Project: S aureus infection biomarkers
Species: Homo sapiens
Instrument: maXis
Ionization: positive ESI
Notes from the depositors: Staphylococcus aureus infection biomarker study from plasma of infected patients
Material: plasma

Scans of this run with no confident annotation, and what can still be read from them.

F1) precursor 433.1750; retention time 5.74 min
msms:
  236.1064: 2
  223.0933: 17
  222.0910: 100  # C15H12NO+
  210.0896: 3
  204.0796: 3
  197.0769: 3
  196.0744: 18  # C13H10NO+
  195.0972: 7
  194.0956: 40  # C14H12N+
  180.0819: 3
  168.0799: 3
  135.0775: 3
  119.0848: 7  # C9H11+
Assignment: Best ion formula, uncertain: C25H25N2O5+.

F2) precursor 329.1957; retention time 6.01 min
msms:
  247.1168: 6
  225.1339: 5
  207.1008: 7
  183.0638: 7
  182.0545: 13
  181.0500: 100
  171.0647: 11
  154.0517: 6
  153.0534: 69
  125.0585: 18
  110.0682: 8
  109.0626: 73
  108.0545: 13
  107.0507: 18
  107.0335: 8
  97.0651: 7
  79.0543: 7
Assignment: Small ions: 108.0545 C5H6N3+, 79.0543 C6H7+.

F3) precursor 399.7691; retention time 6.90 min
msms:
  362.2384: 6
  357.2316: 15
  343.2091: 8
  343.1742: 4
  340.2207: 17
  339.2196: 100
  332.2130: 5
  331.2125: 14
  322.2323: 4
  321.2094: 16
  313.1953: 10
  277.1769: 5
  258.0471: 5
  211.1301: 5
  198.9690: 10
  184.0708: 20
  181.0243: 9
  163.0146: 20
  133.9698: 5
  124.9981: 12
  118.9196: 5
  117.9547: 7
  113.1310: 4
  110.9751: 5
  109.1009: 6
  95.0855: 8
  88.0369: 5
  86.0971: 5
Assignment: Small ions: 109.1009 C8H13+, 95.0855 C7H11+.

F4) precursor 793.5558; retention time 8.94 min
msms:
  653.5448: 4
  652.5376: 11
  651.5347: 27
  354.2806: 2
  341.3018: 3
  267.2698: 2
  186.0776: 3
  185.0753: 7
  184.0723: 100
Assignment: Ion formula C45H79NO8P+; adduct and structure open. Class: Glycerophospholipids. What was isolated is the M+1 isotope of that ion.

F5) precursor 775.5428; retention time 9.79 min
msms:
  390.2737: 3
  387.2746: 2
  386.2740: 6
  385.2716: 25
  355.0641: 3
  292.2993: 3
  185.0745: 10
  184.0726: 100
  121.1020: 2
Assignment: Best ion formula, uncertain: C45H77NO7P+. Class: Glycerophospholipids. What was isolated is the M+1 isotope of that ion.
